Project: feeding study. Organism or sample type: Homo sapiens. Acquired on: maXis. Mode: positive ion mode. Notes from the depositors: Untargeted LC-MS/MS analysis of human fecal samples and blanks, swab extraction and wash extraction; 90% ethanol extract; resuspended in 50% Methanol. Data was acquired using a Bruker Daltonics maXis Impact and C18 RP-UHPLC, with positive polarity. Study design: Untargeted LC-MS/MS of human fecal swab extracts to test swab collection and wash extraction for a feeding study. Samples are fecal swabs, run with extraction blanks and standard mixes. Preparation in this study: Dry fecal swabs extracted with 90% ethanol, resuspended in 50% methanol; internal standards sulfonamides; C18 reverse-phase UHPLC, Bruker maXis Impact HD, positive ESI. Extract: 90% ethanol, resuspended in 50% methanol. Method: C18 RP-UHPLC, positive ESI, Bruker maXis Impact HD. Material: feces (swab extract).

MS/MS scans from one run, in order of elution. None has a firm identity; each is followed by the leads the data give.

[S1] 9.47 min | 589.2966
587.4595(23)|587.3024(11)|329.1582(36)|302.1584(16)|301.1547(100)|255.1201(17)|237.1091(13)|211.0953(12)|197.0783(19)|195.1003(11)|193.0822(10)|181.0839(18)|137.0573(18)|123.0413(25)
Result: Ion formula probably C33H41N4O6+. This scan alone may not settle the call. Confidence 0.67.
Peaks:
211.0953 C11H15O4+
301.1547 C17H21N2O3+
Ranked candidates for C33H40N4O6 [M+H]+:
CCC1=C(C)C(=Cc2[nH]c(Cc3[nH]c(C=C4NC(=O)C(CC)=C4C)c(C)c3CCC(=O)O)c(CCC(=O)O)c2C)NC1=O, p=0.16
CCC1=C(C)C(=Cc2[nH]c(Cc3[nH]c(C=C4NC(=O)C(C)=C4CC)c(C)c3CCC(=O)O)c(CCC(=O)O)c2C)NC1=O, p=0.12
CCC1=C(C)C(=O)N=C1Cc1[nH]c(Cc2[nH]c(CC3=NC(=O)C(C)=C3CC)c(C)c2CCC(=O)O)c(CCC(=O)O)c1C, p=0.04
other, p=0.68

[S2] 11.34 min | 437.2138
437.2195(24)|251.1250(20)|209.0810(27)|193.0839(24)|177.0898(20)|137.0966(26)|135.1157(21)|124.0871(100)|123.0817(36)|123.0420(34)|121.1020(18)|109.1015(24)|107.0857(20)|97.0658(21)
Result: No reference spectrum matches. No formula scored well. By mass alone: 121.1020 C9H13+, 109.1015 C8H13+, 107.0857 C8H11+.

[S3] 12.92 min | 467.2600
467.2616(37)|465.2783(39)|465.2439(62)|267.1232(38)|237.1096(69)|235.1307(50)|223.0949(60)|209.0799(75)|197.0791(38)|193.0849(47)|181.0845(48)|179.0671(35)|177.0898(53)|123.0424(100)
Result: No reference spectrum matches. Formula candidates: C23H40NaO8+, score 0.10.
